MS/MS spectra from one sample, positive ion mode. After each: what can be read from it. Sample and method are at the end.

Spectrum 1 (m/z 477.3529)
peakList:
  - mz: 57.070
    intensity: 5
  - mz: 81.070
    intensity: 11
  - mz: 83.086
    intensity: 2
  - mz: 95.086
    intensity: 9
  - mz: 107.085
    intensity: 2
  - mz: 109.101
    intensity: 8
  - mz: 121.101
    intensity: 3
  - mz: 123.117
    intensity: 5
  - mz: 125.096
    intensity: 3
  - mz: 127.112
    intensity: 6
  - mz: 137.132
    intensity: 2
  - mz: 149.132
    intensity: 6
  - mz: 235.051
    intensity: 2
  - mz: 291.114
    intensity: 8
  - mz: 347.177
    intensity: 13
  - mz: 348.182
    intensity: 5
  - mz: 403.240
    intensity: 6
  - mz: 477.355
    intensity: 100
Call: Ion formula probably C27H50NaO5+. A better scan would help confirm this. (p = 0.87). tR 342 s.
Annotated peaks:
  477.355 = C27H50NaO5+ (precursor)
  149.132 = C11H17+
  137.132 = C10H17+
  127.112 = C8H15O+
  123.117 = C9H15+
  121.101 = C9H13+
  109.101 = C8H13+
  107.085 = C8H11+
  95.086 = C7H11+
  83.086 = C6H11+
  81.070 = C6H9+
  57.070 = C4H9+

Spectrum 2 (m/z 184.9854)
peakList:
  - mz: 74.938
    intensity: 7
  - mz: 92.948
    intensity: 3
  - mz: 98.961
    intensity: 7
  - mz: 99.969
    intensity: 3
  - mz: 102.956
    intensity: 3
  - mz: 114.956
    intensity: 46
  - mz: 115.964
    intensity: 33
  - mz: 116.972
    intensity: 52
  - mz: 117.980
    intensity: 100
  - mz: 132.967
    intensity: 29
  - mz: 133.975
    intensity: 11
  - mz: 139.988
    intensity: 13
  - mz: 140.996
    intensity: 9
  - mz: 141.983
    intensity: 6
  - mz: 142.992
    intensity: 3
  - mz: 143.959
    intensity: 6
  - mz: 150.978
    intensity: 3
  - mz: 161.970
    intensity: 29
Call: Reads as inorganic or metal-containing ion. (p = 0.80). tR 342 s.

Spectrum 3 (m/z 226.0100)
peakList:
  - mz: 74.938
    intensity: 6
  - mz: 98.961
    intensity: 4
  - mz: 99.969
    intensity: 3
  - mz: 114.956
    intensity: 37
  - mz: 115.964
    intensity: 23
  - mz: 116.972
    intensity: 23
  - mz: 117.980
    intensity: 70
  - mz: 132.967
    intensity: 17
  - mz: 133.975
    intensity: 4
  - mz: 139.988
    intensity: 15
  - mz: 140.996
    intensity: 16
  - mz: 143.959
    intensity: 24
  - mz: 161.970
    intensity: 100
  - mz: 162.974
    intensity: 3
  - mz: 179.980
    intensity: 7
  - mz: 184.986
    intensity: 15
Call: Reads as inorganic or metal-containing ion. (p = 0.80). tR 344 s.

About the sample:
Organism: Homo sapiens
Instrument: Q Exactive
Study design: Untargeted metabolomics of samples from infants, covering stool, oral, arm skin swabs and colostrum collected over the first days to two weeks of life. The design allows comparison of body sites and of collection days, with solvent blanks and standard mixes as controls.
Sample: method: C18 reverse phase, positive ESI, Q Exactive; extract: ethanol-water (9:1); material: arm skin swab; time: day 7
Repository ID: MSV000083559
